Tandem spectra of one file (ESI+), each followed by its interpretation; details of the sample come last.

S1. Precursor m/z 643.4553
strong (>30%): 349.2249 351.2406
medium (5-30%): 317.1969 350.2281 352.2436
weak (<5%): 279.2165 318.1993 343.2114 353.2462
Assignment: Candidate ion formulas, none certain: C34H63N2O9+ (100% of fragment height). RT = 5.3 min

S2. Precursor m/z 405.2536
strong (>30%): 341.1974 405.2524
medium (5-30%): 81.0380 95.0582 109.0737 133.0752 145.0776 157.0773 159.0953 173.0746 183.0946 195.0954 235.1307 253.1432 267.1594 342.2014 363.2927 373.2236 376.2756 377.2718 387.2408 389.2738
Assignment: Mass differences fit H2O to 387.2408. By mass alone: 133.0752 C8H9N2+. RT = 5.3 min

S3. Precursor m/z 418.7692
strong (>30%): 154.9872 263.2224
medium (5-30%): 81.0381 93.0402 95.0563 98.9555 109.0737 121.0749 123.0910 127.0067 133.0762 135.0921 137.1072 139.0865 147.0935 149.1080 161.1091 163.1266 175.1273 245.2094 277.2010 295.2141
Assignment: By mass alone: 137.1072 C8H13N2+, 135.0921 C8H11N2+, 133.0762 C8H9N2+, 123.0910 C7H11N2+. RT = 4.9 min

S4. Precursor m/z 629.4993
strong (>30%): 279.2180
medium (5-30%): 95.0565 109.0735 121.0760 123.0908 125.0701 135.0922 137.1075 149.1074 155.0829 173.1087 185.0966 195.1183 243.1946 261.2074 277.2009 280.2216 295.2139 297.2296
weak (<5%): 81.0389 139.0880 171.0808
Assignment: By mass alone: 149.1074 C9H13N2+, 137.1075 C8H13N2+, 121.0760 C7H9N2+. RT = 4.5 min

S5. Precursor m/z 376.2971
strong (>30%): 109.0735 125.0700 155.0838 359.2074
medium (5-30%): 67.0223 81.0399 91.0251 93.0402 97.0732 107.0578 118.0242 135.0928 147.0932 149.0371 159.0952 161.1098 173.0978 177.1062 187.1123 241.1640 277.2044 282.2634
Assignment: No confident match or formula. RT = 4.7 min

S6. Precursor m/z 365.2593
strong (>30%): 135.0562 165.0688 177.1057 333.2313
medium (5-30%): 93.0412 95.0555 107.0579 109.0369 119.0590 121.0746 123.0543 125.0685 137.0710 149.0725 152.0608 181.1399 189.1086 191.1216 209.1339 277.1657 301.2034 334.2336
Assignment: Mass differences fit CH4O to 333.2313. By mass alone: 137.0710 C7H9N2O+. RT = 6.0 min

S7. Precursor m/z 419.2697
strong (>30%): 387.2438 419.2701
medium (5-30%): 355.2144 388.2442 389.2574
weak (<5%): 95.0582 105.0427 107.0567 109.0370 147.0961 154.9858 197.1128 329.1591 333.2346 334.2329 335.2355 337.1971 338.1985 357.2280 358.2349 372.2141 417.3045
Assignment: Mass differences fit CH2O to 389.2574, CH4O to 387.2438. RT = 6.0 min

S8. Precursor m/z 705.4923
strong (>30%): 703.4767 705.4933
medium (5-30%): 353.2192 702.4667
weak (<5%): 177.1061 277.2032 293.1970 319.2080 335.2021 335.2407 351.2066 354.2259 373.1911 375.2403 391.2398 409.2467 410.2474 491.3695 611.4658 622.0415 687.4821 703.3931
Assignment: Unassigned. RT = 5.6 min

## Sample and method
Organism listed for the study: Several mushrooms species
Mass spectrometer: impact HD
Setting: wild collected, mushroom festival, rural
Material: mushroom fruiting body tissue
Extract: methanol
Title: Mount Pisgah Mushrooms 2019 Samples
Keywords: Mushrooms, Mount Pisgah
